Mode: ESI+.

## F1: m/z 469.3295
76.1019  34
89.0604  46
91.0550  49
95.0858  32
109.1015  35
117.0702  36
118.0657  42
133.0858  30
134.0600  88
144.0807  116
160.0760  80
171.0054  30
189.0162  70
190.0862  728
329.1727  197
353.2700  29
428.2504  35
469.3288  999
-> Best ion formula, uncertain: C28H46NaO4+. This scan alone may not settle the call. tR 7.2 min.

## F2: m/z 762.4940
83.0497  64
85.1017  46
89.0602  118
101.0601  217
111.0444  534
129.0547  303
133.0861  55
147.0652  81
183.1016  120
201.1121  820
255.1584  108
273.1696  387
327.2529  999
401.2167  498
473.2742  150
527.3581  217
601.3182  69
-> Fragments with one fitting formula: 133.0861 C6H13O3+, 129.0547 C6H9O3+, 111.0444 C6H7O2+, 101.0601 C5H9O2+, 89.0602 C4H9O2+, 83.0497 C5H7O+. No formula scored well. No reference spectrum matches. tR 7.2 min.

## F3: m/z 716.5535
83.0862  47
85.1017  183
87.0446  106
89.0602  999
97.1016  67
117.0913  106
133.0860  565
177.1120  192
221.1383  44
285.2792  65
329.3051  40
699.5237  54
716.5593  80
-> Tentatively CCCCCCCCCCCCCCOCCOCCOCCOCCOCCOCCOCCOCCOCCOCCOCCO or a related isomer (C36H74O12, [M+NH4]+). Likely class: Organooxygen compounds. tR 7.2 min.
Peak assignments: 716.5593 = precursor | 699.5237 = C36H75O12+ (NH3 lost) | 329.3051 = C20H41O3+ | 285.2792 = C18H37O2+ | 221.1383 = C10H21O5+ | 177.1120 = C8H17O4+ | 133.0860 = C6H13O3+ | 117.0913 = C6H13O2+ | 97.1016 = C7H13+ | 89.0602 = C4H9O2+ | 87.0446 = C4H7O2+ | 85.1017 = C6H13+ | 83.0862 = C6H11+
Candidates for C36H74O12 [M+NH4]+, with the chance of each: CCCCCCCCCCCCCCOCCOCCOCCOCCOCCOCCOCCOCCOCCOCCOCCO: 68% | something else: 32%

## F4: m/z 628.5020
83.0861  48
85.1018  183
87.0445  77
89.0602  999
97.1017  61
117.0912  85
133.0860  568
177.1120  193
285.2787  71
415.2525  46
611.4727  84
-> Tentatively CCCCCCCCCCCCCCOCCOCCOCCOCCOCCOCCOCCOCCOCCO or a related isomer (C32H66O10, [M+NH4]+). Likely class: Organooxygen compounds. tR 7.2 min.
Peak assignments: 611.4727 = C32H67O10+ (NH3 lost) | 415.2525 = C18H39O10+ | 285.2787 = C18H37O2+ | 177.1120 = C8H17O4+ | 133.0860 = C6H13O3+ | 117.0912 = C6H13O2+ | 97.1017 = C7H13+ | 89.0602 = C4H9O2+ | 87.0445 = C4H7O2+ | 85.1018 = C6H13+ | 83.0861 = C6H11+

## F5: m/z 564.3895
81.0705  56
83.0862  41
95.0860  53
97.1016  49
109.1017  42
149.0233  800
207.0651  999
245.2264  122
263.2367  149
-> Best ion formula, uncertain: C32H54NO7+. tR 7.3 min.
Peak assignments: 263.2367 = C18H31O+ | 245.2264 = C18H29+ | 207.0651 = C11H11O4+ | 149.0233 = C8H5O3+ | 109.1017 = C8H13+ | 97.1016 = C7H13+ | 95.0860 = C7H11+ | 83.0862 = C6H11+ | 81.0705 = C6H9+

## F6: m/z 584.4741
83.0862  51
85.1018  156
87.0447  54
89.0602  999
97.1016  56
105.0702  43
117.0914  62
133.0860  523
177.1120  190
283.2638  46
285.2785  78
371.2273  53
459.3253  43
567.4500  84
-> Tentatively CCCCCCCCCCCCCCOCCOCCOCCOCCOCCOCCOCCOCCO or a related isomer (C30H62O9, [M+NH4]+). Likely class: Organooxygen compounds. tR 7.3 min.
Peak assignments: 371.2273 = C16H35O9+ | 285.2785 = C18H37O2+ | 283.2638 = C18H35O2+ | 177.1120 = C8H17O4+ | 133.0860 = C6H13O3+ | 117.0914 = C6H13O2+ | 105.0702 = C8H9+ | 97.1016 = C7H13+ | 89.0602 = C4H9O2+ | 87.0447 = C4H7O2+ | 85.1018 = C6H13+ | 83.0862 = C6H11+
Candidates for C30H62O9 [M+NH4]+, with the chance of each: CCCCCCCCCCCCCCOCCOCCOCCOCCOCCOCCOCCOCCO: 65% | something else: 35%

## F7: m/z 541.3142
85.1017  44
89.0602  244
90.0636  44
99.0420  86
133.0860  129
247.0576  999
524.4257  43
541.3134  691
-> Best ion formula, uncertain: C30H46NaO7+. tR 7.3 min.
Peak assignments: 541.3134 = precursor | 247.0576 = C11H12NaO5+ | 99.0420 = C3H8NaO2+ | 85.1017 = C6H13+

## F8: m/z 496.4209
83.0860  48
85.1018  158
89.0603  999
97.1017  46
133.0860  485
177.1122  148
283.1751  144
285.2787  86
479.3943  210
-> Tentatively 3,6,9,12,15,18-Hexaoxadotriacontan-1-ol, CCCCCCCCCCCCCCOCCOCCOCCOCCOCCOCCO or a related isomer (C26H54O7, [M+NH4]+). Likely class: Organooxygen compounds. tR 7.3 min.
Peak assignments: 479.3943 = C26H55O7+ (NH3 lost) | 283.1751 = C12H27O7+ | 97.1017 = C7H13+ | 85.1018 = C6H13+ | 83.0860 = C6H11+
Candidates for C26H54O7 [M+NH4]+, with the chance of each: 3,6,9,12,15,18-Hexaoxadotriacontan-1-ol, CCCCCCCCCCCCCCOCCOCCOCCOCCOCCOCCO: 59% | something else: 41%

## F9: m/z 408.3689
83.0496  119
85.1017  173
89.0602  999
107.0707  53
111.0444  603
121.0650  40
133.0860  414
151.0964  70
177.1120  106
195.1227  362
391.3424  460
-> Tentatively 2-[2-[2-(2-tetradecoxyethoxy)ethoxy]ethoxy]ethanol, CCCCCCCCCCCCCCOCCOCCOCCOCCO or a related isomer (C22H46O5, [M+NH4]+). Likely class: Organooxygen compounds. tR 7.3 min.
Peak assignments: 391.3424 = C22H47O5+ (NH3 lost) | 195.1227 = C8H19O5+ | 151.0964 = C6H15O4+ | 121.0650 = C8H9O+ | 111.0444 = C6H7O2+ | 107.0707 = C4H11O3+ | 85.1017 = C6H13+ | 83.0496 = C5H7O+
Candidates for C22H46O5 [M+NH4]+, with the chance of each: 2-[2-[2-(2-tetradecoxyethoxy)ethoxy]ethoxy]ethanol, CCCCCCCCCCCCCCOCCOCCOCCOCCO: 65% | something else: 35%

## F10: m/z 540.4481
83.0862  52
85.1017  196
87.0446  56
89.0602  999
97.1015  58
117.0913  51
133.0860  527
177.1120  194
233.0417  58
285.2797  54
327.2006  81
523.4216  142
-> Tentatively CCCCCCCCCCCCCCOCCOCCOCCOCCOCCOCCOCCO or a related isomer (C28H58O8, [M+NH4]+). Likely class: Organooxygen compounds. tR 7.3 min.
Peak assignments: 523.4216 = C28H59O8+ (NH3 lost) | 327.2006 = C14H31O8+ | 285.2797 = C18H37O2+ | 117.0913 = C6H13O2+ | 97.1015 = C7H13+ | 87.0446 = C4H7O2+ | 85.1017 = C6H13+ | 83.0862 = C6H11+
Candidates for C28H58O8 [M+NH4]+, with the chance of each: CCCCCCCCCCCCCCOCCOCCOCCOCCOCCOCCOCCO: 51% | something else: 49%

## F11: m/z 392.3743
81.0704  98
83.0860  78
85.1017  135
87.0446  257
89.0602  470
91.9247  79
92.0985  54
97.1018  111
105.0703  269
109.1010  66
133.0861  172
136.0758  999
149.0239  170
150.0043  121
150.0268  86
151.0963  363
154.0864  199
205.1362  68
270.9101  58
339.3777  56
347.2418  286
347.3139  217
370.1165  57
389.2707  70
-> Best ion formula, uncertain: C22H50NO4+. This scan alone may not settle the call. tR 7.3 min.
Peak assignments: 347.3139 = C20H43O4+ (C2H7N lost) | 151.0963 = C6H15O4+ | 109.1010 = C8H13+ | 105.0703 = C8H9+ | 97.1018 = C7H13+ | 87.0446 = C4H7O2+ | 85.1017 = C6H13+ | 83.0860 = C6H11+ | 81.0704 = C6H9+
Candidates for C22H46O4 [M+NH4]+, with the chance of each: 2-[2-(2-hexadecoxyethoxy)ethoxy]ethanol, CCCCCCCCCCCCCCCCOCCOCCOCCO: 26% | something else: 74%

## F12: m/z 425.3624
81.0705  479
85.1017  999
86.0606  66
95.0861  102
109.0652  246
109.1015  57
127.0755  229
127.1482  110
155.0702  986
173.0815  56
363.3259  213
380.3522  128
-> [M+H]+ of C26H48O4, probably DINCH, CC(C)CCCCCCOC(=O)C1CCCCC1C(=O)OCCCCCCC(C)C. Likely class: Fatty Acyls. tR 7.3 min.
Peak assignments: 363.3259 = C24H43O2+ (C2H6O2 lost) | 173.0815 = C8H13O4+ | 155.0702 = C8H11O3+ | 127.1482 = C9H19+ (*CCCCCCC(C)C) | 127.0755 = C7H11O2+ | 109.1015 = C8H13+ | 109.0652 = C7H9O+ | 95.0861 = C7H11+ | 85.1017 = C6H13+ (*CCCC(C)C) | 81.0705 = C6H9+
Candidates for C26H48O4 [M+H]+, with the chance of each: DINCH, CC(C)CCCCCCOC(=O)C1CCCCC1C(=O)OCCCCCCC(C)C: 80% | dinonyl cyclohexane-1,2-dicarboxylate, CCCCCCCCCOC(=O)C1CCCCC1C(=O)OCCCCCCCCC: 4% | something else: 16%

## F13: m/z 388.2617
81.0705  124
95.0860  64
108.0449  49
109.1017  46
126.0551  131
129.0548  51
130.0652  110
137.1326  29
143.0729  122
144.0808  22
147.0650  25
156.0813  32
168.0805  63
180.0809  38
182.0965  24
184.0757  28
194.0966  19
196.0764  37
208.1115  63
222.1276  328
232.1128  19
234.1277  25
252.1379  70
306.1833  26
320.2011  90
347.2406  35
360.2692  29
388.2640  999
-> Fragments with one fitting formula: 156.0813 C11H10N+, 144.0808 C10H10N+, 137.1326 C10H17+, 130.0652 C9H8N+, 129.0548 C6H9O3+, 126.0551 C6H8NO2+, 109.1017 C8H13+, 108.0449 C6H6NO+, 95.0860 C7H11+, 81.0705 C6H9+. Often a marker: 130.0652 (indole methylene); isomers are possible. No formula scored well. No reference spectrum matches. tR 7.3 min.

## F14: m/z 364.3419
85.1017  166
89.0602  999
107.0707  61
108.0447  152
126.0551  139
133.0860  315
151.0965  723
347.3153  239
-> Tentatively 2-[2-(2-tetradecoxyethoxy)ethoxy]ethanol, CCCCCCCCCCCCCCOCCOCCOCCO or a related isomer (C20H42O4, [M+NH4]+). Likely class: Organooxygen compounds. tR 7.3 min.
Peak assignments: 347.3153 = C20H43O4+ (NH3 lost) | 151.0965 = C6H15O4+ | 107.0707 = C4H11O3+ | 85.1017 = C6H13+
Candidates for C20H42O4 [M+NH4]+, with the chance of each: 2-[2-(2-tetradecoxyethoxy)ethoxy]ethanol, CCCCCCCCCCCCCCOCCOCCOCCO: 61% | something else: 39%

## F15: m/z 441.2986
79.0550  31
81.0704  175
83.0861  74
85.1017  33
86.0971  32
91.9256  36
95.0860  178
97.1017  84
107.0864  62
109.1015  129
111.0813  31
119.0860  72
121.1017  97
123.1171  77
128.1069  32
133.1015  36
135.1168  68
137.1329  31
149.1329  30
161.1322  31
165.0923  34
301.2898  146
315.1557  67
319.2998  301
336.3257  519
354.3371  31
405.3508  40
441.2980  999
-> Ion C26H42NaO4+, likely [M+Na]+ of C26H42O4; structure open. tR 7.3 min.
Peak assignments: 441.2980 = precursor | 319.2998 = C22H39O+ (C4H3NaO3 lost) | 315.1557 = C17H24NaO4+ (C9H18 lost) | 301.2898 = C22H37+ (C4H5NaO4 lost) | 161.1322 = C12H17+ | 149.1329 = C11H17+ | 137.1329 = C10H17+ | 135.1168 = C10H15+ | 133.1015 = C10H13+ | 123.1171 = C9H15+ | 121.1017 = C9H13+ | 119.0860 = C9H11+ | 111.0813 = C7H11O+ | 109.1015 = C8H13+ | 107.0864 = C8H11+ | 97.1017 = C7H13+ | 95.0860 = C7H11+ | 85.1017 = C6H13+ | 83.0861 = C6H11+ | 81.0704 = C6H9+ | 79.0550 = C6H7+
Candidates for C26H42O4 [M+Na]+, with the chance of each: Maxacalcitol, C=C1C(=CC=C2CCCC3(C)C2CCC3C(C)OCCC(C)(C)O)CC(O)CC1O: 17% | Diisononyl phthalate, CC(C)CCCCCCOC(=O)c1ccccc1C(=O)OCCCCCCC(C)C: 10% | something else: 73%

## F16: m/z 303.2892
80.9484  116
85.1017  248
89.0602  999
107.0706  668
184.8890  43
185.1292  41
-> Tentatively 2-(2-tetradecoxyethoxy)ethanol, CCCCCCCCCCCCCCOCCOCCO or a related isomer (C18H38O3, [M+H]+). tR 7.3 min.
Peak assignments: 107.0706 = C4H11O3+ (C14H28 lost) | 85.1017 = C6H13+
Candidates for C18H38O3 [M+H]+, with the chance of each: 2-(2-tetradecoxyethoxy)ethanol, CCCCCCCCCCCCCCOCCOCCO: 51% | something else: 49%

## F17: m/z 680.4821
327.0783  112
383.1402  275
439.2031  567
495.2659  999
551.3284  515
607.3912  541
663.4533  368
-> [M+NH4]+ of C42H63O4P, probably Tris(2,4-di-tert-butylphenyl)phosphate, CC(C)(C)c1ccc(OP(=O)(Oc2ccc(C(C)(C)C)cc2C(C)(C)C)Oc2ccc(C(C)(C)C)cc2C(C)(C)C)c(C(C)(C)C)c1. Likely class: Organic phosphoric acids and derivatives. tR 7.4 min.
Peak assignments: 663.4533 = C42H64O4P+ (NH3 lost) | 607.3912 = C38H56O4P+ (C4H11N lost) | 551.3284 = C34H48O4P+ (C8H19N lost) | 495.2659 = C30H40O4P+ (C12H27N lost) | 439.2031 = C26H32O4P+ | 383.1402 = C22H24O4P+ | 327.0783 = C18H16O4P+
Candidates for C42H63O4P [M+NH4]+, with the chance of each: Tris(2,4-di-tert-butylphenyl)phosphate, CC(C)(C)c1ccc(OP(=O)(Oc2ccc(C(C)(C)C)cc2C(C)(C)C)Oc2ccc(C(C)(C)C)cc2C(C)(C)C)c(C(C)(C)C)c1: 75% | something else: 25%

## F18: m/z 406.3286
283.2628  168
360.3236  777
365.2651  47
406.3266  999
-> Losses from the precursor: CH2O2 to 360.3236. Formula candidates: C20H44N3O5+ (74% of fragment height). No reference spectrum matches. tR 7.4 min.

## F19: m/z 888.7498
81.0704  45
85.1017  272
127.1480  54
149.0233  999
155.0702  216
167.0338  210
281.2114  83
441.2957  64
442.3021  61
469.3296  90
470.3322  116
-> Fragments with one fitting formula: 127.1480 C9H19+, 85.1017 C6H13+. No formula scored well. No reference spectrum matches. tR 7.4 min.

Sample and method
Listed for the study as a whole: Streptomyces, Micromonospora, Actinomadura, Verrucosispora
MS platform: Q Exactive
Preparation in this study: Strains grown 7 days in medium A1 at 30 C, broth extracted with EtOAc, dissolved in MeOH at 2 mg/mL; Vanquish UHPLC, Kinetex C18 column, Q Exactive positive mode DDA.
Strain: PTE-027
Medium: medium A1
Material: bacterial culture crude extract
Extract: ethyl acetate
Method: Q Exactive, C18, positive mode
Time: 7 days
Data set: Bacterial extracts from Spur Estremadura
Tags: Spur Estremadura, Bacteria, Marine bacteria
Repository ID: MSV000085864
